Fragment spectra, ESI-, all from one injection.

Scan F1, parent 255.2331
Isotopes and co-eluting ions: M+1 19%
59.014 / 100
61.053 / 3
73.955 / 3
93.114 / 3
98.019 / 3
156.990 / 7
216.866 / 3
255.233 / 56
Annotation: Likely formula C16H32O2 ([M-H]-, ion C16H31O2-). Elutes at 1085 s. Collision energy 35.
Assigned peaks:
- m/z 59.014 C2H3O2-
- m/z 255.233 C16H31O2- precursor
Chance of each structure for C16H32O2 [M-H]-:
- Tetradecyl acetate, CCCCCCCCCCCCCCOC(C)=O (0.15)
- tetradecan-2-yl acetate, CCCCCCCCCCCCC(C)OC(C)=O (0.03)
- tetradecan-5-yl acetate, CCCCCCCCCC(CCCC)OC(C)=O (0.03)
- none of these (0.79)

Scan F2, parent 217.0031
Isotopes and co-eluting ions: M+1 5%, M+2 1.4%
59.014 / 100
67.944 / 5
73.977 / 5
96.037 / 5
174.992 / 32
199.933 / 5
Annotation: Mass differences fit C2H2O to 174.992. Candidate ion formulas, none certain: C4H11O6P2-, score 0.21. Elutes at 1085 s. Collision energy 35.

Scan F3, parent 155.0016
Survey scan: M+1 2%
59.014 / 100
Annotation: Ion formula probably C3H7O5S-. The call may need more than this one scan. Elutes at 1085 s. Collision energy 35.
Assigned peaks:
- m/z 59.014 C2H3O2- (loss of CH4O3S)
Chance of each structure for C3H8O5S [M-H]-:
- LLQ, O=S(=O)(O)CC(O)CO (0.45)
- 2,2-dihydroxypropane-1-sulfonic acid, CC(O)(O)CS(=O)(=O)O (0.03)
- none of these (0.52)

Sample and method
Organism: Vibrio cholerae
MS platform: Thermo Fusion Orbitrap
Method: hilic neg
Genotype: wild type
Material: bacterial cells
Strain: N16961 background
Sample: sample source: Bacterial origin
Study: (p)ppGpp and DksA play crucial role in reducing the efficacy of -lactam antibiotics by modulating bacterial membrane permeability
